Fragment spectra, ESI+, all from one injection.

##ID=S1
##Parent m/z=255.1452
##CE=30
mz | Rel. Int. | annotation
72.0814 | 0.149 | C4H10N+
95.0608 | 0.022 | 
110.0715 | 0.412 | C5H8N3+
156.0767 | 1.000 | C6H10N3O2+ (C5H9NO lost)
166.0610 | 0.064 | C7H8N3O2+ (C4H11NO lost)
209.1396 | 0.037 | 
220.1076 | 0.028 | 
237.1344 | 0.135 | C11H17N4O2+ (H2O lost)
255.1449 | 0.234 | C11H19N4O3+ precursor
ID: [M+H]+ of C11H18N4O3; probably valylhistidine, CC(C)C(N)C(=O)NC(Cc1cnc[nH]1)C(=O)O or a near isomer. Likely class: Carboxylic acids and derivatives.
Ranked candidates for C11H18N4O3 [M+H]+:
- valylhistidine, CC(C)C(N)C(=O)NC(Cc1cnc[nH]1)C(=O)O (0.72)
- not listed (0.28)

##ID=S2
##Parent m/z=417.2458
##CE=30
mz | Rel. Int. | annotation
60.0563 | 0.071 | 
70.0658 | 0.380 | C4H8N+
71.0498 | 0.029 | C4H7O+
86.0970 | 0.031 | C5H12N+
112.0871 | 0.121 | C5H10N3+
140.0818 | 0.037 | C6H10N3O+
157.1082 | 0.043 | C6H13N4O+
199.1078 | 0.032 | C9H15N2O3+
241.1293 | 0.128 | C10H17N4O3+
243.1336 | 0.028 | 
287.1347 | 0.082 | C11H19N4O5+
304.1611 | 0.161 | C11H22N5O5+
400.2188 | 0.063 | C17H30N5O6+ (NH3 lost)
417.2452 | 1.000 | C17H33N6O6+ precursor
ID: Tentatively Arg-Glu-Ile, CCC(C)C(NC(=O)C(CCC(=O)O)NC(=O)C(N)CCCN=C(N)N)C(=O)O or a related isomer (C17H32N6O6, [M+H]+). Likely class: Polypeptides.
Ranked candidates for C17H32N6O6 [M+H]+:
- Arg-Glu-Ile, CCC(C)C(NC(=O)C(CCC(=O)O)NC(=O)C(N)CCCN=C(N)N)C(=O)O (0.18)
- Arg-Glu-Leu, CC(C)CC(NC(=O)C(CCC(=O)O)NC(=O)C(N)CCCN=C(N)N)C(=O)O (0.11)
- not listed (0.71)

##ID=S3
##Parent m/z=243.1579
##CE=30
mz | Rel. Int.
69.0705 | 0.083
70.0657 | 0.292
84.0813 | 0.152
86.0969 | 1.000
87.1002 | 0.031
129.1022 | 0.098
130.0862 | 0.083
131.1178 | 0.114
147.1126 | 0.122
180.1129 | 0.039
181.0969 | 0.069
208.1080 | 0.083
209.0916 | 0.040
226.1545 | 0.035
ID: Low-mass fragments fit 86.0969 C5H12N+, 84.0813 C5H10N+.

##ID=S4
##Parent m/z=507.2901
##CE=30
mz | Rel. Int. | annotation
70.0657 | 0.293 | C4H8N+
86.0968 | 0.033 | C5H12N+
110.0713 | 0.063 | C5H8N3+
169.0580 | 0.081 | C5H10N2NaO3+
179.0422 | 0.129 | 
217.1179 | 0.108 | 
247.1045 | 0.041 | C8H15N4O5+
264.1313 | 0.054 | 
266.1248 | 0.028 | C11H16N5O3+
282.1418 | 0.389 | 
314.1701 | 0.162 | 
363.1757 | 0.027 | C14H24N6NaO4+
379.1943 | 0.417 | 
507.2894 | 1.000 | C22H40N6NaO6+ precursor
ID: Ion formula probably C22H40N6NaO6+.

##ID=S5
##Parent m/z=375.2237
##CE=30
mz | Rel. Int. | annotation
70.0657 | 0.069 | C4H8N+
72.0814 | 0.136 | C4H10N+
84.0813 | 0.397 | C5H10N+
86.0969 | 0.060 | C5H12N+
104.0532 | 0.070 | 
116.0707 | 0.070 | C5H10NO2+
129.1022 | 1.000 | C6H13N2O+
130.0862 | 0.195 | C6H12NO2+
147.1127 | 0.225 | C6H15N2O2+
183.1126 | 0.121 | C9H15N2O2+
201.1232 | 0.122 | C9H17N2O3+
260.1424 | 0.292 | 
357.2128 | 0.315 | C16H29N4O5+ (H2O lost)
375.2252 | 0.260 | C16H31N4O6+ precursor
ID: Tentatively glutamylvalyllysine, CC(C)C(NC(=O)C(N)CCC(=O)O)C(=O)NC(CCCCN)C(=O)O or a related isomer (C16H30N4O6, [M+H]+).
Ranked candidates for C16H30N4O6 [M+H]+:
- glutamylvalyllysine, CC(C)C(NC(=O)C(N)CCC(=O)O)C(=O)NC(CCCCN)C(=O)O (0.65)
- not listed (0.35)

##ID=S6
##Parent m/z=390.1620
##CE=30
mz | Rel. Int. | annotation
84.0449 | 0.350 | C4H6NO+
84.0813 | 1.000 | C5H10N+
85.0847 | 0.383 | 
86.0969 | 0.221 | C5H12N+
87.0558 | 0.415 | C3H7N2O+
115.0504 | 0.177 | C4H7N2O2+
129.1023 | 0.849 | C6H13N2O+
130.1055 | 0.427 | 
132.0767 | 0.460 | C4H10N3O2+
209.0557 | 0.153 | C9H9N2O4+
226.0819 | 0.192 | C9H12N3O4+
243.1085 | 0.512 | 
373.1352 | 0.181 | C14H21N4O8+ (NH3 lost)
390.1617 | 0.308 | C14H24N5O8+ precursor
ID: Ion formula probably C14H24N5O8+.

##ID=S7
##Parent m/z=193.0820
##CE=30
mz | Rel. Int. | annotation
60.0451 | 1.000 | C2H6NO+
88.0399 | 0.023 | 
106.0503 | 0.366 | C3H8NO3+ (C3H5NO2 lost)
116.0345 | 0.036 | 
175.0713 | 0.086 | C6H11N2O4+ (H2O lost)
193.0818 | 0.048 | C6H13N2O5+ precursor
ID: Tentatively H-ser-ser-oh, NC(CO)C(=O)NC(CO)C(=O)O or a related isomer (C6H12N2O5, [M+H]+). Likely class: Carboxylic acids and derivatives.
Ranked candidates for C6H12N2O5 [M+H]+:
- H-ser-ser-oh, NC(CO)C(=O)NC(CO)C(=O)O (0.66)
- not listed (0.34)

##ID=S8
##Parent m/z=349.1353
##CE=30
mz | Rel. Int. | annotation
60.0450 | 0.401 | C2H6NO+
84.0449 | 0.309 | C4H6NO+
87.0558 | 0.521 | C3H7N2O+
115.0504 | 0.306 | C4H7N2O2+
130.0499 | 0.508 | C5H8NO3+
136.0617 | 0.333 | 
148.0603 | 0.506 | C5H10NO4+
157.0606 | 0.497 | C6H9N2O3+
174.0871 | 0.515 | C6H12N3O3+
202.0820 | 1.000 | C7H12N3O4+
235.0921 | 0.651 | C8H15N2O6+
331.1243 | 0.552 | C12H19N4O7+ (H2O lost)
332.1084 | 0.344 | C12H18N3O8+ (NH3 lost)
349.1353 | 0.422 | C12H21N4O8+ precursor
ID: Ion formula probably C12H21N4O8+.

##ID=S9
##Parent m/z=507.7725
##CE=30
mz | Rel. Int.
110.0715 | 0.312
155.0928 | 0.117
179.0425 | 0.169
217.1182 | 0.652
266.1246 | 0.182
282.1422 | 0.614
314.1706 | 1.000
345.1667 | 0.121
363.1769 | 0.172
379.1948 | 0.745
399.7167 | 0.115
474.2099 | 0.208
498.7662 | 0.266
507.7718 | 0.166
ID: Low-mass fragments fit 155.0928 C6H11N4O+, 110.0715 C5H8N3+.

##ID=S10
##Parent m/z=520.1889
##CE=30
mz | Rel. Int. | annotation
70.0657 | 0.329 | C4H8N+
84.0449 | 0.850 | C4H6NO+
87.0558 | 0.301 | C3H7N2O+
102.0553 | 1.000 | C4H8NO2+
130.0498 | 0.372 | C5H8NO3+
148.0603 | 0.334 | C5H10NO4+
199.0714 | 0.302 | C8H11N2O4+
216.0977 | 0.462 | C8H14N3O4+
241.0814 | 0.453 | C10H13N2O5+
244.0925 | 0.877 | C9H14N3O5+
259.0922 | 0.750 | C10H15N2O6+
277.1028 | 0.510 | C10H17N2O7+
373.1350 | 0.567 | 
520.1878 | 0.499 | C19H30N5O12+ precursor
ID: Ion formula probably C19H30N5O12+.

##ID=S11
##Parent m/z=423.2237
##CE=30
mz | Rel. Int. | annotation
70.0657 | 0.040 | C4H8N+
84.0449 | 0.048 | C4H6NO+
84.0813 | 1.000 | C5H10N+
101.1077 | 0.057 | C5H13N2+
120.0809 | 0.094 | C8H10N+
129.1023 | 0.861 | C6H13N2O+
166.0862 | 0.032 | 
240.1338 | 0.165 | C11H18N3O3+
258.1443 | 0.041 | C11H20N3O4+
276.1550 | 0.034 | 
276.1707 | 0.033 | 
277.1176 | 0.068 | C14H17N2O4+
295.1283 | 0.028 | 
423.2232 | 0.798 | C20H31N4O6+ precursor
ID: [M+H]+ of C20H30N4O6; probably Glu-Lys-Phe, NCCCCC(NC(=O)C(N)CCC(=O)O)C(=O)NC(Cc1ccccc1)C(=O)O or a near isomer. Likely class: Polypeptides.
Ranked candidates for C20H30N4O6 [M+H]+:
- Glu-Lys-Phe, NCCCCC(NC(=O)C(N)CCC(=O)O)C(=O)NC(Cc1ccccc1)C(=O)O (0.72)
- not listed (0.28)

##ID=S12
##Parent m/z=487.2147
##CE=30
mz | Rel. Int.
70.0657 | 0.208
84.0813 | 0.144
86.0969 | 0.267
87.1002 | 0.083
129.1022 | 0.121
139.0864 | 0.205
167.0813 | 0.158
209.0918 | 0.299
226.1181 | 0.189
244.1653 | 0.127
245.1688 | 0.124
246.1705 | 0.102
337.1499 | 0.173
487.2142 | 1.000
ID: Low-mass fragments fit 167.0813 C8H11N2O2+, 139.0864 C7H11N2O+, 129.1022 C6H13N2O+, 86.0969 C5H12N+, 84.0813 C5H10N+.

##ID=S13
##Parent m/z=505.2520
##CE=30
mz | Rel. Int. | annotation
70.0658 | 0.527 | C4H8N+
84.0813 | 0.311 | C5H10N+
86.0969 | 0.175 | C5H12N+
110.0716 | 0.706 | C5H8N3+
116.0709 | 0.090 | C5H10NO2+
129.1023 | 0.229 | C6H13N2O+
130.1054 | 0.072 | 
138.0657 | 0.058 | C6H8N3O+
156.0767 | 0.109 | C6H10N3O2+
235.1187 | 0.560 | 
247.1116 | 0.190 | 
248.1143 | 0.180 | C11H14N5O2+
253.1292 | 1.000 | C11H17N4O3+
505.2535 | 0.285 | C22H33N8O6+ precursor
ID: Ion formula probably C22H33N8O6+. Likely class: Carboxylic acids and derivatives. This ion alone may not settle the call.

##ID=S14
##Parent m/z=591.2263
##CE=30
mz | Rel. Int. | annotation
70.0657 | 0.394 | C4H8N+
84.0449 | 0.409 | C4H6NO+
102.0553 | 0.484 | C4H8NO2+
129.1023 | 0.224 | C6H13N2O+
141.0657 | 0.301 | C6H9N2O2+
148.0604 | 0.443 | C5H10NO4+
169.0605 | 0.385 | C7H9N2O3+
186.0872 | 0.774 | C7H12N3O3+
241.0816 | 0.461 | C10H13N2O5+
259.0919 | 0.486 | C10H15N2O6+
298.1032 | 0.229 | C12H16N3O6+
315.1293 | 0.523 | 
444.1720 | 0.666 | 
591.2241 | 1.000 | C22H35N6O13+ precursor
ID: Ion formula probably C22H35N6O13+.
Ranked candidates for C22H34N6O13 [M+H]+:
- CC(NC(=O)C(CC(N)=O)NC(=O)CCC(N)C(=O)O)C(=O)NC(CCC(=O)O)C(=O)NC(CCC(=O)O)C(=O)O (in silico) (0.11)
- CC(NC(=O)C(CCC(=O)O)NC(=O)C(N)CCC(=O)O)C(=O)NC(CCC(=O)O)C(=O)NC(CC(N)=O)C(=O)O (0.06)
- not listed (0.83)

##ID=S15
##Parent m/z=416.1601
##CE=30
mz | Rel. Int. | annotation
56.0502 | 0.048 | C3H6N+
61.0113 | 0.028 | 
70.0657 | 0.042 | C4H8N+
95.0608 | 0.035 | 
104.0531 | 0.133 | C4H10NS+
110.0715 | 0.656 | C5H8N3+
156.0766 | 1.000 | C6H10N3O2+
188.0737 | 0.066 | C8H14NO2S+
221.1032 | 0.060 | C10H13N4O2+
233.0950 | 0.043 | C9H17N2O3S+
249.0979 | 0.093 | C11H13N4O3+
267.1083 | 0.094 | C11H15N4O4+
285.1191 | 0.052 | C11H17N4O5+
416.1592 | 0.555 | C16H26N5O6S+ precursor
ID: Ion C16H26N5O6S+, likely [M+H]+ of C16H25N5O6S; structure open.
Ranked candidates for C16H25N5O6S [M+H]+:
- CSCCC(N)C(=O)NC(CCC(=O)O)C(=O)NC(Cc1cnc[nH]1)C(=O)O (0.31)
- CSCCC(NC(=O)C(N)CCC(=O)O)C(=O)NC(Cc1cnc[nH]1)C(=O)O (0.06)
- not listed (0.63)

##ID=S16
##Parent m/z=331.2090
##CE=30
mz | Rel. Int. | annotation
60.0563 | 0.059 | 
70.0657 | 0.137 | C4H8N+
72.0814 | 0.169 | C4H10N+
84.0813 | 0.052 | C5H10N+
86.0969 | 0.035 | C5H12N+
112.0871 | 0.046 | C5H10N3+
115.0867 | 0.037 | C5H11N2O+
116.0707 | 0.090 | C5H10NO2+
129.1022 | 0.373 | C6H13N2O+
157.0970 | 0.064 | C7H13N2O2+
158.0923 | 0.124 | C6H12N3O2+
175.1188 | 0.302 | C6H15N4O2+
296.1714 | 0.067 | C13H22N5O3+ (H2O + NH3 lost)
331.2084 | 1.000 | C13H27N6O4+ precursor
ID: Tentatively glycylvalylarginine, CC(C)C(NC(=O)CN)C(=O)NC(CCCN=C(N)N)C(=O)O or a related isomer (C13H26N6O4, [M+H]+). Likely class: Polypeptides.
Ranked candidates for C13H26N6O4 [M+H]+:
- glycylvalylarginine, CC(C)C(NC(=O)CN)C(=O)NC(CCCN=C(N)N)C(=O)O (0.52)
- not listed (0.48)

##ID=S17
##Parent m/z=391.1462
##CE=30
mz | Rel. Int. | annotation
70.0294 | 0.357 | C3H4NO+
84.0449 | 0.562 | C4H6NO+
87.0558 | 0.162 | C3H7N2O+
129.0659 | 0.305 | C5H9N2O2+
130.0500 | 0.141 | C5H8NO3+
133.0608 | 1.000 | C4H9N2O3+
149.0232 | 0.282 | C8H5O3+
198.0872 | 0.126 | C8H12N3O3+
216.0977 | 0.105 | C8H14N3O4+
241.0818 | 0.161 | C10H13N2O5+
244.0925 | 0.920 | C9H14N3O5+
338.0977 | 0.097 | C14H16N3O7+ (2 H2O + NH3 lost)
374.1191 | 0.153 | C14H20N3O9+ (NH3 lost)
391.1455 | 0.358 | C14H23N4O9+ precursor
ID: Tentatively Asp-Gln-Glu, NC(=O)CCC(NC(=O)C(N)CC(=O)O)C(=O)NC(CCC(=O)O)C(=O)O or a related isomer (C14H22N4O9, [M+H]+).

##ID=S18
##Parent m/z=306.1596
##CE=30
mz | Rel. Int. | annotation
56.0501 | 0.087 | C3H6N+
60.0563 | 0.130 | 
61.0113 | 0.029 | C2H5S+
70.0657 | 0.343 | C4H8N+
104.0531 | 0.202 | C4H10NS+
112.0870 | 0.074 | C5H10N3+
115.0867 | 0.040 | C5H11N2O+
116.0707 | 0.085 | C5H10NO2+
158.0922 | 0.106 | C6H12N3O2+
174.0694 | 0.075 | C6H12N3OS+
175.1187 | 0.379 | C6H15N4O2+
247.1106 | 0.031 | C10H19N2O3S+ (CH5N3 lost)
289.1325 | 0.105 | C11H21N4O3S+ (NH3 lost)
306.1589 | 1.000 | C11H24N5O3S+ precursor
ID: Tentatively methionylarginine, CSCCC(N)C(=O)NC(CCCNC(=N)N)C(=O)O or a related isomer (C11H23N5O3S, [M+H]+). Likely class: Carboxylic acids and derivatives.
Ranked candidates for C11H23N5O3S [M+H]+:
- methionylarginine, CSCCC(N)C(=O)NC(CCCNC(=N)N)C(=O)O (0.20)
- Arginylmethionine, CSCCC(NC(=O)C(N)CCCNC(=N)N)C(=O)O (0.10)
- not listed (0.70)

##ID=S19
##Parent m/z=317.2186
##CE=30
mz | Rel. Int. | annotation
72.0814 | 0.382 | C4H10N+
84.0813 | 0.579 | C5H10N+
86.0970 | 0.012 | 
101.1077 | 0.038 | C5H13N2+
129.1022 | 0.485 | C6H13N2O+
130.0862 | 0.313 | C6H12NO2+
143.1177 | 0.451 | C7H15N2O+
147.1126 | 0.497 | C6H15N2O2+
171.1127 | 0.087 | C8H15N2O2+
183.1489 | 0.036 | C10H19N2O+
189.1233 | 0.013 | 
228.1703 | 0.030 | C11H22N3O2+ (C3H7NO2 lost)
246.1809 | 0.061 | C11H24N3O3+ (C3H5NO lost)
317.2178 | 1.000 | C14H29N4O4+ precursor
ID: Tentatively alanylvalyllysine, CC(N)C(=O)NC(C(=O)NC(CCCCN)C(=O)O)C(C)C or a related isomer (C14H28N4O4, [M+H]+). Likely class: Polypeptides.
Ranked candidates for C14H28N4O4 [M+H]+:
- alanylvalyllysine, CC(N)C(=O)NC(C(=O)NC(CCCCN)C(=O)O)C(C)C (0.27)
- not listed (0.73)

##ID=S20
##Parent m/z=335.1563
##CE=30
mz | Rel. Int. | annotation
56.0501 | 0.074 | C3H6N+
74.0606 | 1.000 | C3H8NO+
84.0449 | 0.180 | C4H6NO+
106.0501 | 0.085 | C3H8NO3+
119.0816 | 0.751 | C4H11N2O2+
195.0762 | 0.217 | C9H11N2O3+
199.0714 | 0.072 | C8H11N2O4+
216.0977 | 0.113 | C8H14N3O4+
217.0817 | 0.095 | C8H13N2O5+
230.1133 | 0.916 | C9H16N3O4+
257.0765 | 0.140 | C10H13N2O6+ (C2H10N2O lost)
317.1455 | 0.146 | C12H21N4O6+ (H2O lost)
318.1287 | 0.070 | 
335.1555 | 0.322 | C12H23N4O7+ precursor
ID: Tentatively Thr-Gln-Ser, CC(O)C(N)C(=O)NC(CCC(N)=O)C(=O)NC(CO)C(=O)O or a related isomer (C12H22N4O7, [M+H]+).
Ranked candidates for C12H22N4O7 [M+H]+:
- Thr-Gln-Ser, CC(O)C(N)C(=O)NC(CCC(N)=O)C(=O)NC(CO)C(=O)O (0.65)
- not listed (0.35)

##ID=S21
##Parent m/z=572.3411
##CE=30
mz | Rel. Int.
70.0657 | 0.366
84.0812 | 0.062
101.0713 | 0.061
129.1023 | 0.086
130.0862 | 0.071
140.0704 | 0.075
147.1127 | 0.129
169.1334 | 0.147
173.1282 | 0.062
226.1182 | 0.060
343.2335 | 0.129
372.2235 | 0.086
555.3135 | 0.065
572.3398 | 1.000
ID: Low-mass fragments fit 173.1282 C8H17N2O2+, 169.1334 C9H17N2O+, 147.1127 C6H15N2O2+, 140.0704 C7H10NO2+, 130.0862 C6H12NO2+, 129.1023 C6H13N2O+, 101.0713 C4H9N2O+, 84.0812 C5H10N+.

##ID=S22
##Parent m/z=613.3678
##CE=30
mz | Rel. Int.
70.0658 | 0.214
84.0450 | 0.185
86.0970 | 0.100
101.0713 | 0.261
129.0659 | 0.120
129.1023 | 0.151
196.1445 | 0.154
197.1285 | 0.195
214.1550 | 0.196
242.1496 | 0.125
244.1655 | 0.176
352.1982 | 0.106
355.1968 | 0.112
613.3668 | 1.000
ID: Low-mass fragments fit 129.1023 C6H13N2O+, 129.0659 C5H9N2O2+, 101.0713 C4H9N2O+, 86.0970 C5H12N+.

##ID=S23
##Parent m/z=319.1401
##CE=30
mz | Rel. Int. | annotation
83.0609 | 0.020 | 
84.0813 | 0.037 | 
95.0608 | 0.031 | 
110.0716 | 0.780 | C5H8N3+
133.0608 | 0.033 | 
136.0757 | 0.197 | C8H10NO+
156.0768 | 1.000 | C6H10N3O2+
166.0613 | 0.045 | C7H8N3O2+
228.1130 | 0.060 | C13H14N3O+ (C2H5NO3 lost)
273.1343 | 0.046 | C14H17N4O2+ (CH2O2 lost)
284.1030 | 0.046 | C15H14N3O3+ (H2O + NH3 lost)
301.1293 | 0.213 | C15H17N4O3+ (H2O lost)
319.1399 | 0.414 | C15H19N4O4+ precursor
ID: [M+H]+ of C15H18N4O4; probably YH dipeptide, NC(Cc1ccc(O)cc1)C(=O)NC(Cc1cnc[nH]1)C(=O)O or a near isomer. Likely class: Carboxylic acids and derivatives.
Ranked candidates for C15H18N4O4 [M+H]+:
- YH dipeptide, NC(Cc1ccc(O)cc1)C(=O)NC(Cc1cnc[nH]1)C(=O)O (0.76)
- not listed (0.24)

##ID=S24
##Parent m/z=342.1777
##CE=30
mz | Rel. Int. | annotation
70.0658 | 0.080 | C4H8N+
72.0814 | 0.122 | C4H10N+
87.0560 | 0.030 | 
110.0715 | 0.892 | C5H8N3+
114.0915 | 0.039 | 
129.1024 | 0.030 | 
138.0662 | 0.035 | 
156.0767 | 1.000 | C6H10N3O2+
159.1128 | 0.212 | C7H15N2O2+
164.1182 | 0.102 | C9H14N3+
209.1396 | 0.238 | C10H17N4O+
237.1344 | 0.244 | C11H17N4O2+
245.1688 | 0.030 | 
342.1769 | 0.705 | C14H24N5O5+ precursor
ID: Ion C14H24N5O5+, likely [M+H]+ of C14H23N5O5; structure open.
Ranked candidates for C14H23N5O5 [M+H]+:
- CC(C)C(NC(=O)C(N)CO)C(=O)NC(Cc1cnc[nH]1)C(=O)O (0.12)
- CC(C)C(NC(=O)C(N)Cc1cnc[nH]1)C(=O)NC(CO)C(=O)O (0.04)
- CCCC(NC(=O)C(N)CO)C(=O)NC(Cc1cnc[nH]1)C(=O)O (in silico) (0.04)
- not listed (0.80)

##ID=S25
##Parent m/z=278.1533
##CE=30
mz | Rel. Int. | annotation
84.0813 | 1.000 | C5H10N+
101.1077 | 0.053 | C5H13N2+
104.0532 | 0.021 | 
129.1023 | 0.195 | C6H13N2O+
130.0864 | 0.024 | 
147.1127 | 0.083 | C6H15N2O2+
261.1266 | 0.096 | C11H21N2O3S+ (NH3 lost)
278.1530 | 0.253 | C11H24N3O3S+ precursor
ID: Tentatively Lys-Met, CSCCC(NC(=O)C(N)CCCCN)C(=O)O or a related isomer (C11H23N3O3S, [M+H]+). Likely class: Carboxylic acids and derivatives.
Ranked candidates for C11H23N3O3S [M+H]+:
- Lys-Met, CSCCC(NC(=O)C(N)CCCCN)C(=O)O (0.55)
- methionyllysine, CSCCC(N)C(=O)NC(CCCCN)C(=O)O (0.05)
- not listed (0.40)

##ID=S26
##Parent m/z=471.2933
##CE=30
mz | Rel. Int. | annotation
70.0657 | 0.662 | C4H8N+
83.0609 | 0.169 | C4H7N2+
84.0449 | 0.058 | C4H6NO+
84.0813 | 0.224 | C5H10N+
128.0817 | 0.045 | C5H10N3O+
129.1022 | 1.000 | C6H13N2O+
215.1388 | 0.738 | C10H19N2O3+
222.1231 | 0.076 | C11H16N3O2+
239.1498 | 0.851 | 
240.1339 | 0.465 | C11H18N3O3+
257.1603 | 0.117 | C11H21N4O3+
453.2812 | 0.226 | C21H37N6O5+ (H2O lost)
454.2654 | 0.297 | C21H36N5O6+ (NH3 lost)
471.2923 | 0.921 | C21H39N6O6+ precursor
ID: Ion formula probably C21H39N6O6+.

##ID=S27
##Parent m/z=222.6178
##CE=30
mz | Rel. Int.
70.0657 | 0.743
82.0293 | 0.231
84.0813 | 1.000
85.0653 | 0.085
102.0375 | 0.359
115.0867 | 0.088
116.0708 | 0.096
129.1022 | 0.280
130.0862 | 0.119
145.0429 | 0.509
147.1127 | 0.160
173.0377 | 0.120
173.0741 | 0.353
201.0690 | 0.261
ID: No confident match or formula.

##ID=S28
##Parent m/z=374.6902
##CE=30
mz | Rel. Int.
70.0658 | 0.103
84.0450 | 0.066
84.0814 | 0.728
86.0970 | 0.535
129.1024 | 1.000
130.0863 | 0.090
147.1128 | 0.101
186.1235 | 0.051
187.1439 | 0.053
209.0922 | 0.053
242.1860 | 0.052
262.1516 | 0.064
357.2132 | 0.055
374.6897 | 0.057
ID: Low-mass fragments fit 147.1128 C6H15N2O2+, 130.0863 C6H12NO2+, 129.1024 C6H13N2O+.

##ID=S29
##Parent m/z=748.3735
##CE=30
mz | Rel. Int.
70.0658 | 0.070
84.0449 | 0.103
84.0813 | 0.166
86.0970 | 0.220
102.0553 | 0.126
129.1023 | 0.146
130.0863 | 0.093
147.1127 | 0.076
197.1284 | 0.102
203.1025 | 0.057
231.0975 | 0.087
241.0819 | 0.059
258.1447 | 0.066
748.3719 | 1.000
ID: Low-mass fragments fit 147.1127 C6H15N2O2+, 130.0863 C6H12NO2+, 129.1023 C6H13N2O+, 102.0553 C4H8NO2+, 86.0970 C5H12N+, 84.0449 C4H6NO+.
